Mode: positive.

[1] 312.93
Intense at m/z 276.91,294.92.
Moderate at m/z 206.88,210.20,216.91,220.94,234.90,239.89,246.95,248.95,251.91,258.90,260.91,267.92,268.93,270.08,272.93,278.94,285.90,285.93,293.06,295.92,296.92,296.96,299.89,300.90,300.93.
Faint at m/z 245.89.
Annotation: Likely inorganic or metal-containing ion. (p = 0.65). Retention 49.1 min.

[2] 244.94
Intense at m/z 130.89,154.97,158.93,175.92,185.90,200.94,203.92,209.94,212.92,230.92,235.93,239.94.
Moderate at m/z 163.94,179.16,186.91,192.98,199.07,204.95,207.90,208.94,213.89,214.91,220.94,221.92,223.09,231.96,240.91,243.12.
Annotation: Likely inorganic or metal-containing ion. (p = 0.65). Retention 48.8 min.

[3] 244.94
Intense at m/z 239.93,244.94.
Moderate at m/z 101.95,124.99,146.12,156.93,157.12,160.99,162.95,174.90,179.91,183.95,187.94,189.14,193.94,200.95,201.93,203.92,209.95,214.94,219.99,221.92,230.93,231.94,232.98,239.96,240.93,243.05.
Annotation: Likely inorganic or metal-containing ion. (p = 0.65). Retention 48.7 min.

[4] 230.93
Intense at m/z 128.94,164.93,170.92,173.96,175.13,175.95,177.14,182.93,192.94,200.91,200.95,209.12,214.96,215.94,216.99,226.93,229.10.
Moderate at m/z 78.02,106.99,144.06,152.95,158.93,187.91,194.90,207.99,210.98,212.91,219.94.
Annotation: Likely inorganic or metal-containing ion. (p = 0.65). Retention 48.7 min.

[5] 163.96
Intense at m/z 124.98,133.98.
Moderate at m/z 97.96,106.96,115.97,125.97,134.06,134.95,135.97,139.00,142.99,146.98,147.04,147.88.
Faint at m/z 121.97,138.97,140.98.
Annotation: Likely inorganic or metal-containing ion. (p = 0.65). Retention 49.6 min.

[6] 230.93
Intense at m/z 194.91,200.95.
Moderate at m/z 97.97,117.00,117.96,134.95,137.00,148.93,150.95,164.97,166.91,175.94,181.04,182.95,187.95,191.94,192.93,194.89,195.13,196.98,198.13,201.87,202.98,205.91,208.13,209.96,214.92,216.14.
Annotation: Likely inorganic or metal-containing ion. (p = 0.65). Retention 48.6 min.

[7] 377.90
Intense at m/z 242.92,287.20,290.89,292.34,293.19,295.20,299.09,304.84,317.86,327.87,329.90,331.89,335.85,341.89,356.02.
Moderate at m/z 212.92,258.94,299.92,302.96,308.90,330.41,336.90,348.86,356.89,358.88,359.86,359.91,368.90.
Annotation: Likely inorganic or metal-containing ion. (p = 0.65). Retention 49.5 min.

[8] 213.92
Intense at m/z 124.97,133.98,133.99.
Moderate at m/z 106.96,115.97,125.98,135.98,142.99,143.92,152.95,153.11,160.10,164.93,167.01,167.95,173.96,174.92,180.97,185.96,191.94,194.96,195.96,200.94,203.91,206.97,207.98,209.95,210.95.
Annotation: Likely inorganic or metal-containing ion. (p = 0.65). Retention 49.6 min.

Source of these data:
Source: Mus musculus
Instrument: maXis
Material: cecum
Title: Autism MIA mouse model 20140808
MassIVE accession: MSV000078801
